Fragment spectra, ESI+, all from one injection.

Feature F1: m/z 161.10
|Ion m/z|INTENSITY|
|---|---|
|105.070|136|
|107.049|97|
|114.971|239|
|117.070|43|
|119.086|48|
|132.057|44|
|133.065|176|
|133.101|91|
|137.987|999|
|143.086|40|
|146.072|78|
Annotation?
Formula: undetermined. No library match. Elutes at 2.9 min.

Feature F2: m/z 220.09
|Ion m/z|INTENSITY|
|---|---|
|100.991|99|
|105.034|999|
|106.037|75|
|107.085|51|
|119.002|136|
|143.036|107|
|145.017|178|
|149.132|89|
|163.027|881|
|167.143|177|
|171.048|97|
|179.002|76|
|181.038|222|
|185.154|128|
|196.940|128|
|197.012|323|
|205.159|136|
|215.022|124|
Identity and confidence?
By mass alone: 107.085 C8H11+. Formula: undetermined. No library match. Elutes at 2.8 min.

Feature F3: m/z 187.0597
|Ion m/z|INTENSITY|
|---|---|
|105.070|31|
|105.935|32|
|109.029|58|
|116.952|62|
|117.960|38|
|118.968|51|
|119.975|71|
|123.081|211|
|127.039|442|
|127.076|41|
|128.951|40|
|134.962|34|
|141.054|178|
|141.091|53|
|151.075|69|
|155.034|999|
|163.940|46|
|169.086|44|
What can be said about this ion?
By mass alone: 127.039 C6H7O3+, 109.029 C6H5O2+. Formula: undetermined. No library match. Elutes at 0.6 min.

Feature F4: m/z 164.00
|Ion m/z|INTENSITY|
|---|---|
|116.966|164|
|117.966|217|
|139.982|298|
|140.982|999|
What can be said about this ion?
Reads as inorganic or metal-containing ion. Estimated probability 0.80. Elutes at 0.7 min.

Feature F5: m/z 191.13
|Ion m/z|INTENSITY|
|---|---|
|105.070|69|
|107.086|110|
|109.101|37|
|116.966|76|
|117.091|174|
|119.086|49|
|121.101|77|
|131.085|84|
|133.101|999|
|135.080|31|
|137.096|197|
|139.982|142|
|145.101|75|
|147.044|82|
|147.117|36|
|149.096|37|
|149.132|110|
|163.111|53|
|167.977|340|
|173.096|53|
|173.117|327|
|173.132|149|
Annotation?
By mass alone: 149.132 C11H17+, 137.096 C9H13O+, 133.101 C10H13+. Formula: undetermined. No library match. Elutes at 2.8 min.

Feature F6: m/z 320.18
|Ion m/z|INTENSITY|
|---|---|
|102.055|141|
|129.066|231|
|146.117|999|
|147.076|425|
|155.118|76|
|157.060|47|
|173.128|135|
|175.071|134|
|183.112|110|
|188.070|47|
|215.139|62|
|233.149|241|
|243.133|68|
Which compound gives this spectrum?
By mass alone: 147.076 C5H11N2O3+, 129.066 C5H9N2O2+, 102.055 C4H8NO2+. Formula: undetermined. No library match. Elutes at 1.0 min.

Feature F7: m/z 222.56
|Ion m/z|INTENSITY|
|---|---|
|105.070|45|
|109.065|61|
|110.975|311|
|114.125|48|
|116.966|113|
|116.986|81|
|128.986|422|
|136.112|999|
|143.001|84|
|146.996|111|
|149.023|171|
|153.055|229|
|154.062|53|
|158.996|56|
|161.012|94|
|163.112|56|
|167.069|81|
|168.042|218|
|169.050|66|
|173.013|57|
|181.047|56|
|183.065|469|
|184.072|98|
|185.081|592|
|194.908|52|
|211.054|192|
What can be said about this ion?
Formula: undetermined. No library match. Elutes at 1.0 min.

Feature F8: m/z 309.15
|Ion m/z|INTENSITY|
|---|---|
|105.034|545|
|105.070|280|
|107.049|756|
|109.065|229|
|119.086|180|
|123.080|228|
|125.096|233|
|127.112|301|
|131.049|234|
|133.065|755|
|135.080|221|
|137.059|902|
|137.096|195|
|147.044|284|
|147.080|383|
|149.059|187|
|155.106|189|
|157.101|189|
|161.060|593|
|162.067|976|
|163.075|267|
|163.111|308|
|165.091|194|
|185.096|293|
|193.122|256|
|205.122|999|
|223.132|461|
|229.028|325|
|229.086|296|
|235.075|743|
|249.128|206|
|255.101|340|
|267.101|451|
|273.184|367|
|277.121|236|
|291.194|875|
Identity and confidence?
Probably not a sample metabolite as such: calcium adduct ion, CaC13H30O3Cl+. Estimated probability 0.51. Elutes at 3.6 min.

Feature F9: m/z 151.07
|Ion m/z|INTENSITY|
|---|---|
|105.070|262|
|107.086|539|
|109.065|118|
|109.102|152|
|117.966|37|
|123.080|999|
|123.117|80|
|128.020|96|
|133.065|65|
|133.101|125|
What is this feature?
Formula: undetermined. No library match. Elutes at 1.1 min.

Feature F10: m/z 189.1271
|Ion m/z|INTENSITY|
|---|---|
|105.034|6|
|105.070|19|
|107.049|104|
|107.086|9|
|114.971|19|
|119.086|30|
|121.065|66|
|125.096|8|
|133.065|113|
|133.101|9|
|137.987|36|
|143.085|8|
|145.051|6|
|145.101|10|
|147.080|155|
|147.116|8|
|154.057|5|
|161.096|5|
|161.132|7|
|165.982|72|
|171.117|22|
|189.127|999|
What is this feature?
By mass alone: 121.065 C8H9O+, 119.086 C9H11+, 107.049 C7H7O+. Formula: undetermined. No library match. Elutes at 3.4 min.

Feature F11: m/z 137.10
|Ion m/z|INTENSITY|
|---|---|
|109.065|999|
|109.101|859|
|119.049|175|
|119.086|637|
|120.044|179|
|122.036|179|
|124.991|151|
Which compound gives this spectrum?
Formula: undetermined. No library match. Elutes at 2.2 min.

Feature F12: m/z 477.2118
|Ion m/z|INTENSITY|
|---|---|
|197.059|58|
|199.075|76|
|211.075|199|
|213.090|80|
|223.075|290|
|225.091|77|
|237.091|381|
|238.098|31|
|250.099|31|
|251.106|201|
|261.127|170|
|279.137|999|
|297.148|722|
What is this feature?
Formula: undetermined. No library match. Elutes at 3.0 min.

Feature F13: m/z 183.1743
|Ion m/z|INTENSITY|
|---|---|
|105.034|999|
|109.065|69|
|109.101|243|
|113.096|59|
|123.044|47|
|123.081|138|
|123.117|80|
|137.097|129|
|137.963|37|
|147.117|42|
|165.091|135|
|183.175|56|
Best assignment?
By mass alone: 123.117 C9H15+, 113.096 C7H13O+, 109.101 C8H13+. Formula: undetermined. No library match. Elutes at 0.2 min.

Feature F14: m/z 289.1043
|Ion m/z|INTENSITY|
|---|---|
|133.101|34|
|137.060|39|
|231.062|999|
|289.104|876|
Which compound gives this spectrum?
Formula: undetermined. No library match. Elutes at 3.2 min.

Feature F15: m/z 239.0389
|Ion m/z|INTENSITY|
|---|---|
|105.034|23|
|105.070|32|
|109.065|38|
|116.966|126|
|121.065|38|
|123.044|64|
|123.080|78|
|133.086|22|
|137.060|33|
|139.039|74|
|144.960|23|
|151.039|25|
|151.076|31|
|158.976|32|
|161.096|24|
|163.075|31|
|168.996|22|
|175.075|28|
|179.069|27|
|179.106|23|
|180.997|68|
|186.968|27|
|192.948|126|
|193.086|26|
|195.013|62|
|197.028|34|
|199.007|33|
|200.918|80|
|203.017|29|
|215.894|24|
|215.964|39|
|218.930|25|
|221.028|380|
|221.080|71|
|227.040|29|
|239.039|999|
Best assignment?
Probably not a sample metabolite as such: calcium adduct ion, CaC10H14NOCl+. Estimated probability 0.62. Elutes at 0.6 min.

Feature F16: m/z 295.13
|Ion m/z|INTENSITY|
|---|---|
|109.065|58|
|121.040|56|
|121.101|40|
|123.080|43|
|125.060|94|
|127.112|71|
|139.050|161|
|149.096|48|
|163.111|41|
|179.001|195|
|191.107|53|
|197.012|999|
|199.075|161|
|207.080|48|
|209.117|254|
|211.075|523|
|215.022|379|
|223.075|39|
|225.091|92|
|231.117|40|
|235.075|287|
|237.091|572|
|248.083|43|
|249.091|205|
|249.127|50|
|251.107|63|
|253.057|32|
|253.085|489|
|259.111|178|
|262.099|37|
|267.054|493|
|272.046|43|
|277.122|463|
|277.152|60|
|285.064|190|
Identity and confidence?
By mass alone: 139.050 C6H7N2O2+, 127.112 C8H15O+, 125.060 C7H9O2+. Formula: undetermined. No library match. Elutes at 2.5 min.

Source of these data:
The study covers: Homo sapiens, Felis catus
Acquired on: qExactive
Preparation in this study: Swabs extracted 2 h in 70% methanol, dried, redissolved in methanol; Vanquish UHPLC C18 Kinetex column, water/acetonitrile with 0.1% formic acid gradient, QExactive positive mode data-dependent MS/MS.
Extract: 70% methanol swab extract
Method: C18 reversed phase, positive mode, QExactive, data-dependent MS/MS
Project: Fermentation Festival Samples GNPS
MassIVE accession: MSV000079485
